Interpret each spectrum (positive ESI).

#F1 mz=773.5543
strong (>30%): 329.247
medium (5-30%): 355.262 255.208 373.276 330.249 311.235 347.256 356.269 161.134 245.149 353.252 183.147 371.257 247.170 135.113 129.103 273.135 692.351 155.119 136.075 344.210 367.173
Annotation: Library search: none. No confident formula. By mass alone: 136.075 C8H10NO+, 135.113 C5H15N2O2+. Retention time: 293 s.

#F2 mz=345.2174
strong (>30%): 285.195 [C18H25N2O+] 284.201 [C19H26NO+] 146.060 [C9H8NO+]
medium (5-30%): 345.218 [C20H29N2O3+ (precursor)] 206.069 [C10H10N2O3+•] 184.075 [C12H10NO+] 219.077 [C11H11N2O3+] 147.056 [C8H7N2O+] 286.195 161.072 172.038 299.209 199.086 [C12H11N2O+] 185.075 205.056 173.079 216.067 170.060 [C11H8NO+] 175.087 [C10H11N2O+] 160.065 144.080 [C10H10N+] 327.208
Annotation: C20H29N2O3+; most likely C20H28N2O3 as [M+H]+. No structure assigned. Retention time: 320 s.

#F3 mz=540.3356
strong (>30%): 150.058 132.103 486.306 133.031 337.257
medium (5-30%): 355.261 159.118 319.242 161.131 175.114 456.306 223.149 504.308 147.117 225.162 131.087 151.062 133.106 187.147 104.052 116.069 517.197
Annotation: Ion formula C29H50NO6S+; adduct and structure open. Retention time: 291 s.

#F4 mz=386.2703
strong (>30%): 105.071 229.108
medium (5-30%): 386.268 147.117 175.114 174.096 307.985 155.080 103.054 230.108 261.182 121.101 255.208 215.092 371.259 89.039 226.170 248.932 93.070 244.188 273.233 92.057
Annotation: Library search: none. No confident formula. By mass alone: 147.117 C11H15+, 121.101 C9H13+, 103.054 C8H7+, 93.070 C7H9+, 89.039 C7H5+. Retention time: 319 s.

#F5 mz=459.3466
strong (>30%): 165.090 [C10H13O2+]
medium (5-30%): 191.107 [C12H15O2+] 205.120 149.094 177.092 [C11H13O2+] 175.110 109.100 [C8H13+] 135.114 203.144 95.088 275.196 119.085 [C9H11+] 111.119 163.111 108.093 206.125 123.042 205.165 93.075 147.119 163.073 166.093
Annotation: C29H47O4+; most likely C29H46O4 as [M+H]+. No structure assigned. Class: Prenol lipids. Retention time: 475 s.

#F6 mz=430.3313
strong (>30%): 120.081 [C8H10N+] 166.086 [C9H12NO2+]
medium (5-30%): 121.085 131.050 [C9H7O+]
weak (<5%): 149.059 [C9H9O2+] 103.053
Annotation: Ion formula C27H44NO3+; adduct and structure open. A better scan would help confirm this. Retention time: 497 s.

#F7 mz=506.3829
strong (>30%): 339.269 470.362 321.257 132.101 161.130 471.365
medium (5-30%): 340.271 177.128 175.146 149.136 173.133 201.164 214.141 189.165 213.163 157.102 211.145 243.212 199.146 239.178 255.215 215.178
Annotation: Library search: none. No confident formula. Precursor loses 2 H2O to 470.362. By mass alone: 157.102 C12H13+. Retention time: 336 s.

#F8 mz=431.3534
strong (>30%): 151.075 [C9H11O2+]
medium (5-30%): 223.149 [C17H19+] 429.287 91.052 217.123 [C14H17O2+] 152.077 123.080 [C8H11O+] 119.087 125.098 221.139 145.100 155.012 153.088 168.041 315.186 163.108 200.111 147.119 387.739 247.101 133.105
weak (<5%): 167.866
Annotation: Best ion formula, uncertain: C28H47O3+. A better scan would help confirm this. Retention time: 460 s.

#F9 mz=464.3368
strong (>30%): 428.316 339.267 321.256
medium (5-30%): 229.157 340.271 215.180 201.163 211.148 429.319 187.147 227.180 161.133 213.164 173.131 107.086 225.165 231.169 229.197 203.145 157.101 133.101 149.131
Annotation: [M+H]+ of C27H45NO5: Ala-DCA, CC(NC(=O)CCC(C)C1CCC2C3CCC4CC(O)CCC4(C)C3CC(O)C12C)C(=O)O, or an isomer much like it. Retention time: 333 s.

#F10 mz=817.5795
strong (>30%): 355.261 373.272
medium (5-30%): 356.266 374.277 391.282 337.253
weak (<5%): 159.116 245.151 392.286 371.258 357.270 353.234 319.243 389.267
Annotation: Best ion formula, uncertain: C48H81O10+. Retention time: 281 s.

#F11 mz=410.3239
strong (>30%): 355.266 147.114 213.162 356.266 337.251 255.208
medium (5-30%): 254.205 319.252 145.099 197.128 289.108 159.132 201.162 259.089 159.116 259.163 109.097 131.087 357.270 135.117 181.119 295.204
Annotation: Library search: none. No confident formula. By mass alone: 135.117 C10H15+. Retention time: 327 s.

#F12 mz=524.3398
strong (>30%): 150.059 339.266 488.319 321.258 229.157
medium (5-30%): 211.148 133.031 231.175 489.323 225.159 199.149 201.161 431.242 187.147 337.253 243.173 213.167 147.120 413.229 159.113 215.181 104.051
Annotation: Ion formula C29H50NO5S+; adduct and structure open. A better scan would help confirm this. Retention time: 356 s.

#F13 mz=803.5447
strong (>30%): 413.267 [C24H38NaO4+] 409.165 [C24H25O6+]
medium (5-30%): 410.170 414.270 136.074 411.245 432.279 415.274 120.084 641.326 412.258 265.115 321.160 244.099 772.334 431.228 119.047 [C6H8NaO+] 552.742 618.132 333.154 [C15H25O8+] 677.403 [C39H58NaO8+] 516.249
Annotation: Ion formula C48H76NaO8+; adduct and structure open. A better scan would help confirm this. Retention time: 347 s.

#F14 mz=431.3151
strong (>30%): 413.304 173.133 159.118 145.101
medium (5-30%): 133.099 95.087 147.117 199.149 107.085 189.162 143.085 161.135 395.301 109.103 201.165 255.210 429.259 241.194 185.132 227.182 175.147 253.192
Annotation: Ion formula C27H43O4+; adduct and structure open. A better scan would help confirm this. Retention time: 295 s.

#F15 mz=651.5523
strong (>30%): 337.272 [C19H38NaO3+]
medium (5-30%): 338.272 337.102
weak (<5%): 338.099 431.311
Annotation: Ion formula C38H76NaO6+; adduct and structure open. A better scan would help confirm this. Retention time: 481 s.

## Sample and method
Organism: Mus musculus
Mass spectrometer: impact
Run details: extract: methanol-water (1:1); health: healthy; method: C18 RP-UHPLC, Bruker Maxis Impact, positive ESI; material: caecum tissue
Study: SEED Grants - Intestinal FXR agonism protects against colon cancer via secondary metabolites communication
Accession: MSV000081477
